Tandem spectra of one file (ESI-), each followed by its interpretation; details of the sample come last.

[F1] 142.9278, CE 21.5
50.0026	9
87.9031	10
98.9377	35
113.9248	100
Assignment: Likely inorganic or metal-containing ion. This scan alone may not settle the call. tR 75 s.

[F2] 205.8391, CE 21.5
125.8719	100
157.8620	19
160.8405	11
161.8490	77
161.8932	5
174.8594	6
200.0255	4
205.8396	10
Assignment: Likely inorganic or metal-containing ion. tR 75 s.

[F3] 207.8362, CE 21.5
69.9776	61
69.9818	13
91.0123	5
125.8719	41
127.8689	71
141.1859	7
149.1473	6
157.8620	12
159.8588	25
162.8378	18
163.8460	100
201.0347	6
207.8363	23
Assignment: Likely inorganic or metal-containing ion. tR 75 s.

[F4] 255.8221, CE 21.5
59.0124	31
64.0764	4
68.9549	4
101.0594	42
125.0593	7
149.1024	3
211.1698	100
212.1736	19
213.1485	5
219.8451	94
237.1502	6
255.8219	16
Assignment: Likely inorganic or metal-containing ion. This scan alone may not settle the call. The spectrum may be mixed. tR 75 s.

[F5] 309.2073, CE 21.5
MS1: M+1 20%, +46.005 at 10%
70.0983	8
99.0072	6
115.0751	3
125.0958	2
137.0960	18
155.1067	19	C9H15O2-
171.1017	43	C9H15O3-
185.1177	2
193.1225	14	C12H17O2-
209.1179	9	C12H17O3-
209.1533	5
247.2079	4
265.2171	5	C17H29O2- loss of CO2
291.1966	72	C18H27O3- loss of H2O
309.2076	100	precursor
Assignment: Composition C18H29O4-; not identified further. This scan alone may not settle the call. tR 76 s.

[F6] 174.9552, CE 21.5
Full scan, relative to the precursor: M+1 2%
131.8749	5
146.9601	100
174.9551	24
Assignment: Likely inorganic or metal-containing ion. tR 76 s.

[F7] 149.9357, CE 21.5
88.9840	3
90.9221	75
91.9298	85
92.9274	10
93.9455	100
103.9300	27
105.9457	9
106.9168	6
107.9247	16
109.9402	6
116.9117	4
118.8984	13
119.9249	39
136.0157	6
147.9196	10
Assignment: Likely inorganic or metal-containing ion. tR 76 s.

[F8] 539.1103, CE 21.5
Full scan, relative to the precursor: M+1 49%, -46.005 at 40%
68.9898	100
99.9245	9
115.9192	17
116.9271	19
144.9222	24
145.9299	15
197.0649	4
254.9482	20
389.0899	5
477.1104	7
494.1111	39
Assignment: Likely inorganic or metal-containing ion. tR 76 s.

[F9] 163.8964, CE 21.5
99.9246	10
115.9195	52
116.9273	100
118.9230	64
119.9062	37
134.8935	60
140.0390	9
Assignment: Likely inorganic or metal-containing ion. The spectrum may be mixed. tR 78 s.

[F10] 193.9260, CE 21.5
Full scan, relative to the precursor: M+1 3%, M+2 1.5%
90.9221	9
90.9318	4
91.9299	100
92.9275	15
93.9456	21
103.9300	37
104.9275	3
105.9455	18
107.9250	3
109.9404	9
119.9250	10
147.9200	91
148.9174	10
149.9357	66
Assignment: Likely inorganic or metal-containing ion. tR 79 s.

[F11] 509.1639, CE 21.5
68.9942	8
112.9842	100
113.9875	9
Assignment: Best ion formula, uncertain: C22H30NaO12-. Another ion of the same compound would help confirm this. The spectrum may be mixed. tR 80 s.

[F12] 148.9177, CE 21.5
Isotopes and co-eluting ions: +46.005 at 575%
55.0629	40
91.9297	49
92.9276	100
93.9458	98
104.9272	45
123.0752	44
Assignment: Likely inorganic or metal-containing ion. tR 80 s.

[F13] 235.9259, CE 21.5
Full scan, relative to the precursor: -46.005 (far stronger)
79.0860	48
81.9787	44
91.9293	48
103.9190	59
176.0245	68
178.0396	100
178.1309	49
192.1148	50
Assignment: Likely inorganic or metal-containing ion. This scan alone may not settle the call. tR 80 s.

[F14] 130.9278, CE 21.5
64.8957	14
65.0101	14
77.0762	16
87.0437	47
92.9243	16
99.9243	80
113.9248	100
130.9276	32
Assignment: Likely inorganic or metal-containing ion. The spectrum may be mixed. tR 80 s.

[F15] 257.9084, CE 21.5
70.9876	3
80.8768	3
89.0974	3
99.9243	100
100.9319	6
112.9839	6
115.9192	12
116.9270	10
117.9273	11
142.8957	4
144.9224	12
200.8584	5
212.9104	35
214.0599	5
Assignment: Likely inorganic or metal-containing ion. tR 81 s.

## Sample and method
Source: Solanum lycopersicum
Mass spectrometer: Thermo Q Exactive Plus Orbitrap
Study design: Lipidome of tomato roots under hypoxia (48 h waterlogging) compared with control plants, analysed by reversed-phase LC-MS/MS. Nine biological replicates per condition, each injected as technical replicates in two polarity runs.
Treatment: hypoxia (48 h waterlogging)
Method: C30 reversed phase, negative mode
Extract: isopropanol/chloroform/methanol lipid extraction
Material: roots
Strain: Moneymaker
Data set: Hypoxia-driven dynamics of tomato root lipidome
